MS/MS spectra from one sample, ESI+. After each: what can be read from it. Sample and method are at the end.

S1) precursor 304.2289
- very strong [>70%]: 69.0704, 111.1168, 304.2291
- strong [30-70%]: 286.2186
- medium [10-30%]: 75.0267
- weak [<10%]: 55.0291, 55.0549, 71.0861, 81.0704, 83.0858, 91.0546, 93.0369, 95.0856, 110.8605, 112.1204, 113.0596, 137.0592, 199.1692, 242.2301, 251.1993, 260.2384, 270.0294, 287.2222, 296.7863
Mass differences fit H2O to 286.2186. Small ions: 111.1168 C8H15+, 69.0704 C5H9+. Tentative formulas, best first: C16H34NO2S+ (78% of fragment height). RT 509 s.

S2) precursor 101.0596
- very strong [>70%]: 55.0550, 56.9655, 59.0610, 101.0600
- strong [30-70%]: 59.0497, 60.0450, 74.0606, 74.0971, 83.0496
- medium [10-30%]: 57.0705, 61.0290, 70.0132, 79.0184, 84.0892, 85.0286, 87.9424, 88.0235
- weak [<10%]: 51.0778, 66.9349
The ion is C5H9O2+. RT 510 s.

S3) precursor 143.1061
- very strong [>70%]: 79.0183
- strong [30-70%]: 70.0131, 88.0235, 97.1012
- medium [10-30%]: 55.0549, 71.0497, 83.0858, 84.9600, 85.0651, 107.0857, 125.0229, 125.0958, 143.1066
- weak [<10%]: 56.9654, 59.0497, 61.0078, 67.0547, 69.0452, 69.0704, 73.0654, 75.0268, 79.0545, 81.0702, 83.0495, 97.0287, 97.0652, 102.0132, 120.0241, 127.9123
C8H15O2+; most likely C8H14O2 as [M+H]+. No structure assigned. Much of the strong signal is not assigned to this ion. RT 510 s.

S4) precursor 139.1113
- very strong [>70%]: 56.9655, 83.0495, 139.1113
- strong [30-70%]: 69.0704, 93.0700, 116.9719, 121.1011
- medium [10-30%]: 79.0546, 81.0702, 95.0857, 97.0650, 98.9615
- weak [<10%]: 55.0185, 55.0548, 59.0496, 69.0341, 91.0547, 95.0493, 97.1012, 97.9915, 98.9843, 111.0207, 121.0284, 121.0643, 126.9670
The ion is C9H15O+. RT 512 s.
Fragment ions: m/z 55.0185 C3H3O+ | m/z 55.0548 C4H7+ | m/z 69.0341 C4H5O+ | m/z 69.0704 C5H9+ | m/z 79.0546 C6H7+ | m/z 81.0702 C6H9+ | m/z 83.0495 C5H7O+ | m/z 91.0547 C7H7+ | m/z 93.0700 C7H9+ | m/z 95.0493 C6H7O+ | m/z 95.0857 C7H11+ | m/z 97.0650 C6H9O+ | m/z 97.1012 C7H13+ | m/z 121.1011 C9H13+ | m/z 139.1113 C9H15O+ (precursor)

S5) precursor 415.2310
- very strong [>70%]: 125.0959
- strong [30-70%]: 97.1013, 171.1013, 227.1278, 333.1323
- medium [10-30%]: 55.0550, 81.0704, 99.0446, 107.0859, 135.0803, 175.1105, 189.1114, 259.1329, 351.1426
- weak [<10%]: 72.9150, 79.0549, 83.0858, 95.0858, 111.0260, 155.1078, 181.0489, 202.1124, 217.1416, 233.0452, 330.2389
The ion is C21H35O8+. A better scan would help confirm this. RT 512 s.
Fragment ions: m/z 55.0550 C4H7+ | m/z 79.0549 C6H7+ | m/z 81.0704 C6H9+ | m/z 83.0858 C6H11+ | m/z 95.0858 C7H11+ | m/z 97.1013 C7H13+ | m/z 99.0446 C5H7O2+ | m/z 107.0859 C8H11+ | m/z 125.0959 C8H13O+ | m/z 135.0803 C9H11O+ | m/z 171.1013 C9H15O3+ | m/z 181.0489 C9H9O4+ | m/z 189.1114 C9H17O4+ | m/z 227.1278 C12H19O4+

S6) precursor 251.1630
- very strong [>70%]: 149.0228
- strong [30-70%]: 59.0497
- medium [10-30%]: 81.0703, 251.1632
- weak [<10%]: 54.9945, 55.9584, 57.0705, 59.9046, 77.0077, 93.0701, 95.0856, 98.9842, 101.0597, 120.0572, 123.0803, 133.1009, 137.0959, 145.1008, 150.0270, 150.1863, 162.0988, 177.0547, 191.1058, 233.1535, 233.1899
C15H23O3+; most likely C15H22O3 as [M+H]+. No structure assigned. Much of the strong signal is not assigned to this ion. RT 512 s.

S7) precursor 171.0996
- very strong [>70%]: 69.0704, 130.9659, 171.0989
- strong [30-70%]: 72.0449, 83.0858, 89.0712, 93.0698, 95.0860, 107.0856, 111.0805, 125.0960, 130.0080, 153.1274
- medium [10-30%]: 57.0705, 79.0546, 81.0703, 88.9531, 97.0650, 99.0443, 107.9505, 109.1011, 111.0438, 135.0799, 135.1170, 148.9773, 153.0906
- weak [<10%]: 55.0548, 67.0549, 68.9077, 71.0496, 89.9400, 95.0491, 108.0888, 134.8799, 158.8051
Mass differences fit H2O to 153.0906, 2 H2O to 135.0799. Small ions: 109.1011 C8H13+, 99.0443 C5H7O2+, 97.0650 C6H9O+, 93.0698 C7H9+, 57.0705 C4H9+. RT 513 s.

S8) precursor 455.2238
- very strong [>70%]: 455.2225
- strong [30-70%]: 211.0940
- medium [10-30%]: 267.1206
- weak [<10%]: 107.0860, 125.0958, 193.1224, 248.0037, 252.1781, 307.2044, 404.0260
Tentative composition C21H36NaO9+. RT 513 s.
Fragment ions: m/z 107.0860 C8H11+ | m/z 125.0958 C8H13O+ | m/z 193.1224 C12H17O2+ | m/z 211.0940 C9H16NaO4+ | m/z 267.1206 C12H20NaO5+ | m/z 455.2225 C21H36NaO9+ (precursor)
Candidates for C21H36O9 [M+Na]+, with the chance of each: 0.13 CCC1COC(C)(CCC(=O)OCCCCOC(=O)CCC2(C)OCC(CO)O2)O1 | 0.87 other

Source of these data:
The study covers: Bacteria, Fungi
Instrument: Q Exactive Plus
Sample: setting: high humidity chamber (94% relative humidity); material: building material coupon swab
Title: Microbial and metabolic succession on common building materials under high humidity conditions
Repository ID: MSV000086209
